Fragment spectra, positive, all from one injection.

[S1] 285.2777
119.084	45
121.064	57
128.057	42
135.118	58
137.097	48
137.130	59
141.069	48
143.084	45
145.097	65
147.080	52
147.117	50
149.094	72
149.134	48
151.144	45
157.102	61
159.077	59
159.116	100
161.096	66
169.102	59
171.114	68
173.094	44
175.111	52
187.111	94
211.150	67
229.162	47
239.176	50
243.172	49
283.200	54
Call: Tentative composition C18H37O2+. A better scan would help confirm this. Much of the strong signal is not assigned to this ion. Observed at 14.8 min.

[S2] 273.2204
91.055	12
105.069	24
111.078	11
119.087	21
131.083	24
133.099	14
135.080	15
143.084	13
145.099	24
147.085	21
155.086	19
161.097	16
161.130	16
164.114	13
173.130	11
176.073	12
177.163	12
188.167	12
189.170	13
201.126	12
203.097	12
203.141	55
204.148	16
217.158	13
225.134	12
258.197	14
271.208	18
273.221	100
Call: Tentative composition C19H29O+. Observed at 14.8 min.

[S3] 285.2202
95.085	4	C7H11+
105.070	5	C8H9+
107.085	6	C8H11+
109.100	4	C8H13+
119.086	6	C9H11+
121.101	5	C9H13+
131.086	4	C10H11+
143.084	5	C11H11+
147.114	6
155.086	4	C12H11+
159.080	7	C11H11O+
159.116	9	C12H15+
163.112	5	C11H15O+
169.104	4
170.105	5
171.119	6	C13H15+
173.095	5	C12H13O+
177.127	7	C12H17O+
187.109	5
201.127	12	C14H17O+
202.135	4
203.140	4
215.144	5	C15H19O+
229.154	5
242.163	7
243.172	6	C17H23O+
283.207	4
285.219	100	C20H29O+ (precursor)
Call: Tentative composition C20H29O+. Estimated probability 0.85. Observed at 14.8 min.

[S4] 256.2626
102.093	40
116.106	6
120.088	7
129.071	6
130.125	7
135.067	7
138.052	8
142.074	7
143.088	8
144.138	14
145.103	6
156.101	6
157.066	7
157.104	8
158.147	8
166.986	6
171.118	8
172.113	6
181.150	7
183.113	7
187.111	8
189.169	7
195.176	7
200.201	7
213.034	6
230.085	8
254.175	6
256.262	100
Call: Tentative composition C16H34NO+. Observed at 14.9 min.

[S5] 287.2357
107.087	13	C8H11+
109.101	20	C8H13+
119.087	11	C9H11+
121.099	14
130.075	10
133.101	18	C10H13+
135.078	10
143.085	13	C11H11+
145.099	10
147.080	15	C10H11O+
147.116	12	C11H15+
157.098	20
161.097	29	C11H13O+
161.131	15	C12H17+
163.110	13
171.118	14	C13H15+
173.133	11	C13H17+
185.134	10	C14H17+
187.149	15	C14H19+
189.126	12	C13H17O+
199.149	22	C15H19+
201.128	10	C14H17O+
201.163	14	C15H21+
217.157	28	C15H21O+
243.205	16
269.226	18	C20H29+
285.220	67
287.236	100	C20H31O+ (precursor)
Call: Ion formula C20H31O+; adduct and structure open. Estimated probability 1.00. Observed at 14.9 min.

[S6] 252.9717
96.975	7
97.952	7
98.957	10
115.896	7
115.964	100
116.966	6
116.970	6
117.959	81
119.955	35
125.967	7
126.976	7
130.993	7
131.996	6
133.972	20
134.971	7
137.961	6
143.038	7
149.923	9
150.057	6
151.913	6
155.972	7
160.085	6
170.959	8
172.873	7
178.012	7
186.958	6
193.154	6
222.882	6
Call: Reads as inorganic or metal-containing ion. A better scan would help confirm this. Estimated probability 0.72. Observed at 15.9 min.

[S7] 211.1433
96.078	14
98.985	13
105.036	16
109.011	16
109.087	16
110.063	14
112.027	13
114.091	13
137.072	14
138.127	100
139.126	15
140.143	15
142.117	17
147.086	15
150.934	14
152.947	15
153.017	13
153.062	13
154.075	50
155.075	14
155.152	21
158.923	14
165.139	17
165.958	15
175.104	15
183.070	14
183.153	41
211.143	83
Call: Tentatively Cyclo(proline-leucine), CC(C)CC1NC(=O)C2CCCN2C1=O or a related isomer (C11H18N2O2, [M+H]+). Much of the strong signal is not assigned to this ion. Observed at 16.3 min.

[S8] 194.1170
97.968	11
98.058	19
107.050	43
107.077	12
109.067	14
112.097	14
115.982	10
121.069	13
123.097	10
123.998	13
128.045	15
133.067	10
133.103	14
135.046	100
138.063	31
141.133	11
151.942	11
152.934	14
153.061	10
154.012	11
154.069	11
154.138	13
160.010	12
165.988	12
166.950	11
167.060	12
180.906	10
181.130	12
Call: Tentative composition C11H16NO2+. Much of the strong signal is not assigned to this ion. Observed at 17.1 min.

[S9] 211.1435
96.078	11
98.059	30	C5H8NO+
109.073	10
110.072	10
114.089	33
121.970	10
124.108	11
125.067	19
131.930	11
137.070	10	C7H9N2O+
138.128	63	C9H16N+
140.129	11
144.943	11
144.996	10
150.125	10
150.942	10
151.064	10
153.064	19	C7H9N2O2+
154.074	100
155.076	11
167.150	11
168.918	10
169.099	10	C8H13N2O2+
177.980	10
183.149	37	C10H19N2O+
184.136	11
198.007	10
211.145	93	C11H19N2O2+ (precursor)
Call: Tentatively Cyclo(proline-leucine), CC(C)CC1NC(=O)C2CCCN2C1=O or a related isomer (C11H18N2O2, [M+H]+). Likely class: Carboxylic acids and derivatives. Estimated probability 0.56. Observed at 17.4 min.
Candidates for C11H18N2O2 [M+H]+, with the chance of each: 56% Cyclo(proline-leucine), CC(C)CC1NC(=O)C2CCCN2C1=O | 44% something else

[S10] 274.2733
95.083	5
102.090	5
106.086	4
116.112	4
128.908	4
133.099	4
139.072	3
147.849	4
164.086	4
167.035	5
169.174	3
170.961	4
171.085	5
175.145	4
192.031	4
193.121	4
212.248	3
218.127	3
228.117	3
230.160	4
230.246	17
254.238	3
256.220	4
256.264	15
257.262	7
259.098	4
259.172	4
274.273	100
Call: Tentative composition C16H36NO2+. Observed at 18.0 min.

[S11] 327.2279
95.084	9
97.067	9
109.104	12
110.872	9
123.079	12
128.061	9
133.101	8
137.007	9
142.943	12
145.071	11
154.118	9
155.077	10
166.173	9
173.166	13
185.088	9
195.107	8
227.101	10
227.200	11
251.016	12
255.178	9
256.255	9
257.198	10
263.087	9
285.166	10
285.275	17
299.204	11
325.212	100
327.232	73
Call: Fragments with one fitting formula: 97.067 C6H9O+. Candidate ion formulas, none certain: C17H31N2O4+, score 0.14. Observed at 18.5 min.

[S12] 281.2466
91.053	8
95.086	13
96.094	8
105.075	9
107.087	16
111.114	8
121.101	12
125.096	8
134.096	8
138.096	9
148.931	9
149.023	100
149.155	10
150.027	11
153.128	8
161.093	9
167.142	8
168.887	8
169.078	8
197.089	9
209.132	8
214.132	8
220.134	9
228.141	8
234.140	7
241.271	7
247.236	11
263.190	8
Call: Fragments with one fitting formula: 107.087 C8H11+, 95.086 C7H11+. Observed at 18.7 min.

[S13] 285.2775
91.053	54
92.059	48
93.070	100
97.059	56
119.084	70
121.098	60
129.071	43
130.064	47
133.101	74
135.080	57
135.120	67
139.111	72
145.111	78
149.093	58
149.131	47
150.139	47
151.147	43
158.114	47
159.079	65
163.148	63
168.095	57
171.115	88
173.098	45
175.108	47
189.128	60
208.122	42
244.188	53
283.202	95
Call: Tentative composition C18H37O2+. A better scan would help confirm this. Much of the strong signal is not assigned to this ion. Observed at 18.7 min.

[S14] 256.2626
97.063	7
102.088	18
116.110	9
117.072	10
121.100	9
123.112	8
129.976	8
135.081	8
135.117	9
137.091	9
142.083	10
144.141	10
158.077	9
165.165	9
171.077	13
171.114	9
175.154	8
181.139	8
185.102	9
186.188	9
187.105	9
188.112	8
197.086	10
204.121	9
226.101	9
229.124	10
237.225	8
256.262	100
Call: Tentative composition C16H34NO+. A better scan would help confirm this. Observed at 18.9 min.

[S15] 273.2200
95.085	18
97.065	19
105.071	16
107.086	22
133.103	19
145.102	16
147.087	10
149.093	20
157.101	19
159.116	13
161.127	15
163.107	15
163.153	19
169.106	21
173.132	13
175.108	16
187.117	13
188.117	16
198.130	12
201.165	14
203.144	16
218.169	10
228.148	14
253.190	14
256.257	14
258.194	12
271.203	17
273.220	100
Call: Tentative composition C19H29O+. A better scan would help confirm this. Observed at 18.9 min.

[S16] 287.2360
107.086	8	C8H11+
109.099	8	C8H13+
119.087	9	C9H11+
123.082	9	C8H11O+
131.085	10	C10H11+
133.101	19	C10H13+
135.082	10	C9H11O+
143.084	8	C11H11+
145.102	8	C11H13+
147.116	24	C11H15+
159.083	8
161.094	27
161.130	10
163.110	9	C11H15O+
171.116	22	C13H15+
175.113	10	C12H15O+
185.131	10	C14H17+
187.145	8
197.135	10
199.145	12
203.143	10	C14H19O+
213.162	11	C16H21+
217.157	10	C15H21O+
229.155	9
231.171	8
269.227	22	C20H29+
285.219	34
287.235	100	C20H31O+ (precursor)
Call: Ion formula C20H31O+; adduct and structure open. Estimated probability 1.00. Observed at 18.9 min.

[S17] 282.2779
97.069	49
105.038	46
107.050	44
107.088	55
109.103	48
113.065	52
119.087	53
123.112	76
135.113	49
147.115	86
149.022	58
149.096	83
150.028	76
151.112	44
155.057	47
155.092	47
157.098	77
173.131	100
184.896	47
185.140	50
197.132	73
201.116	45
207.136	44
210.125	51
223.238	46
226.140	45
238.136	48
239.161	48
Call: Tentative composition C18H36NO+. A better scan would help confirm this. Much of the strong signal is not assigned to this ion. Observed at 19.0 min.

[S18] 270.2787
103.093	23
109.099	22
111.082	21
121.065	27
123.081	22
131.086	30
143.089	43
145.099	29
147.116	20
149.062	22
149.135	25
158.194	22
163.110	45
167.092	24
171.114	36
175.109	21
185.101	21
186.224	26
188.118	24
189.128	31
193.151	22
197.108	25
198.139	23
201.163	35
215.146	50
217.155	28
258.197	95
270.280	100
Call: Unassigned. Observed at 19.0 min.

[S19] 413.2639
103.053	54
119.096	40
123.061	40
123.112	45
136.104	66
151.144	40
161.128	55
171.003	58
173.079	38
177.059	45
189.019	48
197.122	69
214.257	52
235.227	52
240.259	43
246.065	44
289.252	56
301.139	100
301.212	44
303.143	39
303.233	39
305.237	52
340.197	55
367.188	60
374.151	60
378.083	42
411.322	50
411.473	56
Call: Tentative composition C24H38NaO4+. A better scan would help confirm this. Observed at 19.0 min.

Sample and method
MS platform: maXis
Run type: blank
Data set: Cave Bacteria Metabolic Profiling
